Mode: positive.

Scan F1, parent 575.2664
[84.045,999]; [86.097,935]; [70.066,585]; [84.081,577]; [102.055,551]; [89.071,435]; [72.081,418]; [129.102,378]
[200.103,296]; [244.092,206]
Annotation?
Small ions: 102.055 C4H8NO2+, 89.071 C3H9N2O+, 86.097 C5H12N+, 84.081 C5H10N+, 84.045 C4H6NO+, 72.081 C4H10N+, 70.066 C4H8N+. No formula scored well. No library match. Observed at 1.8 min.

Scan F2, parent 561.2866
[86.097,999] C5H12N+; [72.081,536] C4H10N+; [70.066,504] C4H8N+; [84.045,453] C4H6NO+; [129.102,386] C6H13N2O+; [84.081,362] C5H10N+; [102.055,233] C4H8NO2+; [110.072,181] C5H8N3+
[101.072,173] C4H9N2O+; [88.040,168] C3H6NO2+
What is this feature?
Ion formula probably C23H41N6O10+. This ion alone may not settle the call. Observed at 1.8 min.

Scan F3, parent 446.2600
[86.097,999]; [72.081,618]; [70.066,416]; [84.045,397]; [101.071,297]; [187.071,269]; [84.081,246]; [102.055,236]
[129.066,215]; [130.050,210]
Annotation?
Small ions: 130.050 C5H8NO3+, 129.066 C5H9N2O2+, 102.055 C4H8NO2+, 101.071 C4H9N2O+, 86.097 C5H12N+, 84.081 C5H10N+, 84.045 C4H6NO+, 72.081 C4H10N+, 70.066 C4H8N+. Formula candidates: C19H36N5O7+ (score 0.15, explains 100%). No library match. Observed at 1.9 min.

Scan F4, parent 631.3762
[631.378,999] C27H51N8O9+ precursor; [86.097,907] C5H12N+; [70.066,519] C4H8N+; [175.119,167] C6H15N4O2+; [84.045,152] C4H6NO+; [199.180,131] C11H23N2O+; [84.081,127] C5H10N+; [116.071,109] C5H10NO2+
[102.055,89] C4H8NO2+; [203.103,82] C8H15N2O4+
Which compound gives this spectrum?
Likely formula C27H50N8O9 ([M+H]+, ion C27H51N8O9+). Class: Polypeptides. Observed at 1.9 min.

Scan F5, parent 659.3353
[70.066,999] C4H8N+; [501.266,408]; [141.102,245] C7H13N2O+; [169.097,217] C8H13N2O2+; [72.081,117] C4H10N+; [129.102,103] C6H13N2O+; [84.081,86] C5H10N+; [159.076,78] C6H11N2O3+
[131.082,73] C5H11N2O2+; [659.331,71] C27H47N8O11+ precursor
What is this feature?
Likely formula C27H46N8O11 ([M+H]+, ion C27H47N8O11+). Class: Polypeptides. Observed at 2.0 min.

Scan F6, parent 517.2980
[86.097,999] C5H12N+; [234.108,336] C8H16N3O5+; [143.118,219] C7H15N2O+; [133.061,163] C4H9N2O3+; [74.061,132] C3H8NO+; [385.244,114] C18H33N4O5+ loss of C4H8N2O3; [215.139,98] C10H19N2O3+; [284.197,94]
[70.066,78] C4H8N+; [171.113,74] C8H15N2O2+
What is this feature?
Ion formula probably C22H41N6O8+. Observed at 2.1 min.

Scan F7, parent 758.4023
[86.097,999] C5H12N+; [70.066,405] C4H8N+; [215.139,217] C10H19N2O3+; [243.134,205] C11H19N2O4+; [84.045,135] C4H6NO+; [102.055,128] C4H8NO2+; [84.081,116] C5H10N+; [87.056,97] C3H7N2O+
[110.071,95] C5H8N3+; [129.102,84] C6H13N2O+
Best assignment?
Likely formula C32H55N9O12 ([M+H]+, ion C32H56N9O12+). Observed at 2.2 min.

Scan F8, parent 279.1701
[86.097,999] C5H12N+ loss of C10H11NO3; [120.081,627] C8H10N+ loss of C7H13NO3; [279.170,109] C15H23N2O3+ precursor; [69.070,97] C5H9+; [166.086,49] C9H12NO2+ loss of C6H11NO; [103.055,23]; [233.165,21]; [132.102,19]
[70.066,18]
What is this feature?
[M+H]+ of C15H22N2O3; a weak lead is H-Leu-Phe-OH, CC(C)CC(N)C(=O)NC(Cc1ccccc1)C(=O)O or something close to it. Class: Carboxylic acids and derivatives. Observed at 2.2 min.
Ranked candidates for C15H22N2O3 [M+H]+: H-Leu-Phe-OH, CC(C)CC(N)C(=O)NC(Cc1ccccc1)C(=O)O: 0.53 | H-Ile-Phe, CCC(C)C(N)C(=O)NC(Cc1ccccc1)C(=O)O: 0.06 | none of these: 0.41

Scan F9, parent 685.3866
[70.066,999] C4H8N+; [86.097,496] C5H12N+; [458.261,496]; [183.149,280] C10H19N2O+; [230.113,178] C9H16N3O4+; [84.045,171] C4H6NO+; [339.202,152]; [200.139,124] C9H18N3O2+
[248.124,111]; [101.071,107] C4H9N2O+
Identity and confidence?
Ion formula probably C30H53N8O10+. Observed at 2.2 min.

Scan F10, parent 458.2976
[86.097,999] C5H12N+; [72.081,327] C4H10N+; [70.066,243] C4H8N+; [228.134,178] C10H18N3O3+; [200.139,148] C9H18N3O2+; [186.124,107] C8H16N3O2+; [214.118,104] C9H16N3O3+; [141.102,85] C7H13N2O+
[129.102,77] C6H13N2O+; [143.118,75] C7H15N2O+
Best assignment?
Likely formula C21H39N5O6 ([M+H]+, ion C21H40N5O6+). Observed at 2.3 min.

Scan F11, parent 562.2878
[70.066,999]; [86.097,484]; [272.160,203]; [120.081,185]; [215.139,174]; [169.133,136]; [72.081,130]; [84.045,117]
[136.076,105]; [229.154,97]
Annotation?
Small ions: 120.081 C8H10N+, 86.097 C5H12N+, 84.045 C4H6NO+, 72.081 C4H10N+, 70.066 C4H8N+. No formula scored well. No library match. Observed at 2.3 min.

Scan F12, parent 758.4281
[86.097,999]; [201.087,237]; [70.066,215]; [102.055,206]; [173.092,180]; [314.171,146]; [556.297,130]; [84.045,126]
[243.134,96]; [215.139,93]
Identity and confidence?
Small ions: 173.092 C7H13N2O3+, 102.055 C4H8NO2+, 86.097 C5H12N+, 84.045 C4H6NO+, 70.066 C4H8N+. No formula scored well. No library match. Observed at 2.4 min.

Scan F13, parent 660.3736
[86.097,999] C5H12N+; [70.066,817] C4H8N+; [120.081,213] C8H10N+; [72.081,209] C4H10N+; [84.081,178] C5H10N+; [272.160,169] C10H20N6O3+•; [84.045,163] C4H6NO+; [104.053,133]
[169.133,104] C9H17N2O+; [56.050,101] C3H6N+
What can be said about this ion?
Ion formula probably C32H50N7O8+. This spectrum alone may not be enough to confirm it. Observed at 2.4 min.

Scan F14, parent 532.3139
[70.066,999] C4H8N+; [86.097,549] C5H12N+; [263.139,448]; [120.081,239] C8H10N+; [215.139,202] C10H19N2O3+; [72.081,180] C4H10N+; [129.102,87] C6H13N2O+; [84.081,56] C5H10N+
[143.118,54] C7H15N2O+; [159.092,50] C10H11N2+
Identity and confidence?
Likely formula C27H41N5O6 ([M+H]+, ion C27H42N5O6+). Observed at 2.4 min.

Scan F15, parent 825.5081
[70.066,999] C4H8N+; [86.097,777] C5H12N+; [486.256,661]; [155.081,427] C7H11N2O2+; [284.124,330]; [127.087,171] C6H11N2O+; [199.181,137] C11H23N2O+; [397.208,111]
[84.081,101] C5H10N+; [599.340,97]
Which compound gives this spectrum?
Ion formula probably C39H69N8O11+. Observed at 2.4 min.

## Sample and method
Organism: Golden Syrian hamster
Instrument: Q Exactive Plus
Study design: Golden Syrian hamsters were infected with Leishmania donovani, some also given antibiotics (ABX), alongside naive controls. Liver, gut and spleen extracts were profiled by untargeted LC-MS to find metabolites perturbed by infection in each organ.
Run details: method: C8 column, positive mode, Q Exactive Plus; health: infected with Leishmania donovani; material: gut; treatment: antibiotics
Dataset: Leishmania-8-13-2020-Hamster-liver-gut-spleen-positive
